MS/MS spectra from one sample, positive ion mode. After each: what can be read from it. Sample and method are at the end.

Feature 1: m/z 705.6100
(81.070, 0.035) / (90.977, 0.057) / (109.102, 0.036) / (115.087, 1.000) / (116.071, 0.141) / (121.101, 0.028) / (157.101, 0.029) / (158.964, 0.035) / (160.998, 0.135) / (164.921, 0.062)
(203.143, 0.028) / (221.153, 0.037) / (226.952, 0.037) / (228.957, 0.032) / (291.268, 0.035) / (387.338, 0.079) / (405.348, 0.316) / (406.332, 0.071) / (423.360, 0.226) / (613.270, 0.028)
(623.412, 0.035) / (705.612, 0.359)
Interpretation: By mass alone: 116.071 C5H10NO2+, 115.087 C5H11N2O+. Retention 784 s.

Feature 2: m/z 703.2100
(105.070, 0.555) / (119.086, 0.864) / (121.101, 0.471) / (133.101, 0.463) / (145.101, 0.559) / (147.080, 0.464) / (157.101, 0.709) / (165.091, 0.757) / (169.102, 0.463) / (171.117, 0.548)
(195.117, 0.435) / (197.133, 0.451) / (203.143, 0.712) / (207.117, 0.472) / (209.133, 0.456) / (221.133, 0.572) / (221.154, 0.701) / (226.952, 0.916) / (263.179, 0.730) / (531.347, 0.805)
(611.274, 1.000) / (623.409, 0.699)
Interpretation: By mass alone: 171.117 C13H15+, 169.102 C13H13+, 157.101 C12H13+, 147.080 C10H11O+, 145.101 C11H13+, 133.101 C10H13+, 121.101 C9H13+, 119.086 C9H11+, 105.070 C8H9+. Retention 720 s.

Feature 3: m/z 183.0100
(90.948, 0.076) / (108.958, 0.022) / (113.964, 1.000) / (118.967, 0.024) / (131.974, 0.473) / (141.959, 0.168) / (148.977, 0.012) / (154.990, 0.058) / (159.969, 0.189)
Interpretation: Reads as inorganic or metal-containing ion. Estimated probability 0.80. Retention 787 s.

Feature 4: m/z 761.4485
(195.003, 0.013) / (198.974, 0.043) / (230.993, 0.014) / (249.004, 0.013) / (285.242, 0.039) / (307.225, 0.027) / (325.235, 0.155) C17H34NaO4+ / (535.434, 1.000) C31H60NaO5+ / (551.249, 0.095) C23H44NaO11S+ / (577.442, 0.013)
(761.446, 0.103) precursor
Interpretation: Likely the lipid SQDG 28:0 (C37H70O12S, [M+Na]+). Estimated probability 0.77. Retention 776 s.

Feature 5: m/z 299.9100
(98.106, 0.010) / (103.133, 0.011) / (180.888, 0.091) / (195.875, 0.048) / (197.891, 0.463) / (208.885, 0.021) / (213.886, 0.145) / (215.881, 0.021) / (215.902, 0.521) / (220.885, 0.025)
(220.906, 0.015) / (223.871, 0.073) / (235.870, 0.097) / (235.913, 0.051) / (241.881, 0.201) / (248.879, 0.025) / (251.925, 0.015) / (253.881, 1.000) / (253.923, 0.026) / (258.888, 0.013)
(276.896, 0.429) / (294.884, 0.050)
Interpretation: Reads as inorganic or metal-containing ion. Estimated probability 0.80. Retention 792 s.

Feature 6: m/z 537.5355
(254.248, 0.010) / (281.295, 0.307) C18H37N2+ / (282.279, 1.000) C18H36NO+ / (299.305, 0.188) C18H39N2O+ / (310.310, 0.014) / (537.536, 0.057) precursor
Interpretation: Tentatively N-[2-(hexadecanoylamino)ethyl]hexadecanamide, CCCCCCCCCCCCCCCC(=O)NCCNC(=O)CCCCCCCCCCCCCCC or a related isomer (C34H68N2O2, [M+H]+). Class: Fatty Acyls. Estimated probability 0.51. Retention 772 s.
Candidates for C34H68N2O2 [M+H]+, with the chance of each: N-[2-(hexadecanoylamino)ethyl]hexadecanamide, CCCCCCCCCCCCCCCC(=O)NCCNC(=O)CCCCCCCCCCCCCCC 42%; 2-hexyl-N-[2-(2-hexyldecanoylamino)ethyl]decanamide, CCCCCCCCC(CCCCCC)C(=O)NCCNC(=O)C(CCCCCC)CCCCCCCC 4%; none of these 54%

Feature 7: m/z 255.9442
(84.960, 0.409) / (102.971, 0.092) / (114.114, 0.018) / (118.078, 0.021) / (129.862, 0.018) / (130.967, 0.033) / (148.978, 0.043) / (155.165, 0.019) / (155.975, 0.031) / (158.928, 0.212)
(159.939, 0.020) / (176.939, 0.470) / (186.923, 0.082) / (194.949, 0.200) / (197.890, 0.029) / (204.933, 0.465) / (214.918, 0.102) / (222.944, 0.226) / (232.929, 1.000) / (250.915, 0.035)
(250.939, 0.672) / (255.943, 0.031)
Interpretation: Reads as inorganic or metal-containing ion. Estimated probability 0.80. Retention 791 s.

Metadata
Species: Pseudo-nitzschia subpacifica
MS platform: Q-Exactive
Study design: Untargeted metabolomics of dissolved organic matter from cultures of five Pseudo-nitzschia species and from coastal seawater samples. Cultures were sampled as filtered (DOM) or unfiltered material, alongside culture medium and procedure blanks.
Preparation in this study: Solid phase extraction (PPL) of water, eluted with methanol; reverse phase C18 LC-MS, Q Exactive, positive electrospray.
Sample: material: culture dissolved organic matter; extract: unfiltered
Study: Pseudonitzschia Metabolomes
Keywords: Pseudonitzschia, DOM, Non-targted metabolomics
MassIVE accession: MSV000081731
